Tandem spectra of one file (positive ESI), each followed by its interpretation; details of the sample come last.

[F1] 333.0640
81.0708 (50, C6H9+), 83.0472 (40, C3H8NaO+), 97.0651 (68, C6H9O+), 105.0334 (191, C7H5O+), 130.0668 (57), 149.0606 (845, C9H9O2+), 150.0622 (128), 154.0842 (69), 181.1201 (44), 201.0890 (52), 227.1149 (46), 230.0806 (42), 240.0022 (46), 268.2325 (43), 288.0612 (41), 295.0624 (52), 311.0948 (44), 333.0641 (999, precursor)
Which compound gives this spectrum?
[M+Na]+ of C12H14N4O4S; best candidate, uncertain: Sulfadimethoxine, COc1cc(NS(=O)(=O)c2ccc(N)cc2)nc(OC)n1. Another ion of the same compound would help confirm this. Eluted at 190 s.

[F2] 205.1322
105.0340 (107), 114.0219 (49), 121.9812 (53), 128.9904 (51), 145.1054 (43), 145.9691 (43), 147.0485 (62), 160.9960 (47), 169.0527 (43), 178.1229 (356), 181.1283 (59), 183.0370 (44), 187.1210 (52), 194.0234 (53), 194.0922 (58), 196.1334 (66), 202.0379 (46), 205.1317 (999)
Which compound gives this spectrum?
Composition C10H18N2NaO+; not identified further. Another ion of the same compound would help confirm this. Eluted at 190 s.

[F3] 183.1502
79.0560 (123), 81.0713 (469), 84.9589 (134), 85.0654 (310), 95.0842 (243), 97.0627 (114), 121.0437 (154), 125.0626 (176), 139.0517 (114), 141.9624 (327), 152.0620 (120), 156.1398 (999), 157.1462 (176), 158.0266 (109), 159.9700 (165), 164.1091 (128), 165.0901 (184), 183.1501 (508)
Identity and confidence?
Composition C10H19N2O+; not identified further. A better scan would help confirm this. Eluted at 191 s.

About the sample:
Source: Homo sapiens
Mass spectrometer: maXis
Study design: Longitudinal fecal metabolomics of human infant stool samples collected at about months of age. The design is observational, with sample groups such as delivery mode (C-section or vaginal) and recent antibiotic use.
Clinical group: vaginal birth
Treatment: antibiotic use within <1 month
Extract: 90% EtOH
Material: stool
Data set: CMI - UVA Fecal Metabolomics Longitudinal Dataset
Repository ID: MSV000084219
